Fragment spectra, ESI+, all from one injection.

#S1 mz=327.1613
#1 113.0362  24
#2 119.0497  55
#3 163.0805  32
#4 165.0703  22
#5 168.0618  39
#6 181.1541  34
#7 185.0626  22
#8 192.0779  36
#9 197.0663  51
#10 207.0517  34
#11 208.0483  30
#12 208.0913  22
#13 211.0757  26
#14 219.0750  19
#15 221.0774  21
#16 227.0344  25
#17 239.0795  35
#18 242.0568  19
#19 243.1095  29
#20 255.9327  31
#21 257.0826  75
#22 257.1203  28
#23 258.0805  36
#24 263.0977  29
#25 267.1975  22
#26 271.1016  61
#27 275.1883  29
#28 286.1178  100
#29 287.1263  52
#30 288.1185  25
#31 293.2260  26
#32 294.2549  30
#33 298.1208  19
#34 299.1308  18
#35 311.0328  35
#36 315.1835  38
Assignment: Tentative composition C20H23O4+. A better scan would help confirm this. Much of the strong signal is not assigned to this ion. Eluted at 355 s.

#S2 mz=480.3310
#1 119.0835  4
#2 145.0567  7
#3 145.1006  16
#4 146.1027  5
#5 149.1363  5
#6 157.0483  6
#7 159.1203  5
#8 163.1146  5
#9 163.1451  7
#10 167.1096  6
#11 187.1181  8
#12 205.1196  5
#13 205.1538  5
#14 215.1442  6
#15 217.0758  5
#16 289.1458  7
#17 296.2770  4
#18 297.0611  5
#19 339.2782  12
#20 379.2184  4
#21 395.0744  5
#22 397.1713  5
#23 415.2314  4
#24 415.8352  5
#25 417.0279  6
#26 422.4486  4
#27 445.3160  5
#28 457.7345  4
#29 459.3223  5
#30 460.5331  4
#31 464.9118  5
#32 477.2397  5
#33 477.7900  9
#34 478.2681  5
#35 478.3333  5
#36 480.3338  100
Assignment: Tentative composition C27H46NO6+. Eluted at 294 s.

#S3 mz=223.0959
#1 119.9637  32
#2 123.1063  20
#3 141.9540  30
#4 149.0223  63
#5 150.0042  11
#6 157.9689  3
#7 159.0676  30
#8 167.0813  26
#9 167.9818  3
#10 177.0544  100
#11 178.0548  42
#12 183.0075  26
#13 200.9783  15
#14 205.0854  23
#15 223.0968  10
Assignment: Likely formula C12H14O4 ([M+H]+, ion C12H15O4+). Eluted at 291 s.

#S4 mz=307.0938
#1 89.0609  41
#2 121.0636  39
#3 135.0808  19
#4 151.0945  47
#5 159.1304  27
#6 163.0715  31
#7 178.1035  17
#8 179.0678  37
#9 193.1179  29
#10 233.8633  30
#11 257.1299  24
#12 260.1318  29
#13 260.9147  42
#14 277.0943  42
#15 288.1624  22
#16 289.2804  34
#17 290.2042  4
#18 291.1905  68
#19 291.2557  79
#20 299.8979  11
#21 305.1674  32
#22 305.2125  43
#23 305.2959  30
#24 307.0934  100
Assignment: Tentative composition C17H16NaO4+. Another ion of the same compound would help confirm this. Much of the strong signal is not assigned to this ion. Eluted at 362 s.

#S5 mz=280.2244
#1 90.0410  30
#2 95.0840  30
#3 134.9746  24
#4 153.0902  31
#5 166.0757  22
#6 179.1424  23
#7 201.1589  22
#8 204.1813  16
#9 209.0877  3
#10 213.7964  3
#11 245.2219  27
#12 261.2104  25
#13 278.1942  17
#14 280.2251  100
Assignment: The ion is C15H31NNaO2+. Another ion of the same compound would help confirm this. Eluted at 342 s.

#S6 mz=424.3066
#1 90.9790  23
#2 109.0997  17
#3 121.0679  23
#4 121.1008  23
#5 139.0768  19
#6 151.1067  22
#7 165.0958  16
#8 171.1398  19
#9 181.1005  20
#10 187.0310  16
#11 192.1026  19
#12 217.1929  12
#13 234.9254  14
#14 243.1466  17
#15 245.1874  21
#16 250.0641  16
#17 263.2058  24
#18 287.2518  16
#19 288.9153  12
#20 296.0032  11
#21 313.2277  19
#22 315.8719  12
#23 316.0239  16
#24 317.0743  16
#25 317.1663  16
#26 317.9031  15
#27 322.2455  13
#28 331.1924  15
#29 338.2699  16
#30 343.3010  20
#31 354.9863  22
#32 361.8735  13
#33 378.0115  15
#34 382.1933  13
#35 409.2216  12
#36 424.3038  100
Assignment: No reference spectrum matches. No formula scored well. By mass alone: 151.1067 C5H15N2O3+. Eluted at 292 s.

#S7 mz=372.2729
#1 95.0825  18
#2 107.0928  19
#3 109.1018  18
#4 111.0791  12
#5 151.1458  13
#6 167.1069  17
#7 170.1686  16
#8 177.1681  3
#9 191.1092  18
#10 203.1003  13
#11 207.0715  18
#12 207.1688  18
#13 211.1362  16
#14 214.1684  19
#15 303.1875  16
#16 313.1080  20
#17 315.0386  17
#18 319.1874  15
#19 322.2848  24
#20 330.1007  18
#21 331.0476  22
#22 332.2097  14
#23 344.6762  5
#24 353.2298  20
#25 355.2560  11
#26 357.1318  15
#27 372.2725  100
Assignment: Tentative composition C20H38NO5+. This spectrum alone may not be enough to confirm it. Much of the strong signal is not assigned to this ion. Eluted at 275 s.

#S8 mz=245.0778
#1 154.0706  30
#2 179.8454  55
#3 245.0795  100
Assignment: The ion is C12H14NaO4+. Another ion of the same compound would help confirm this. Eluted at 289 s.

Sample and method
Source: Homo sapiens
Acquired on: maXis
This injection: material: skin swab, Armpit; treatment: personal products resumed; clinical group: healthy; time: week 8; method: C18 positive ESI, maXis Q-TOF
Study: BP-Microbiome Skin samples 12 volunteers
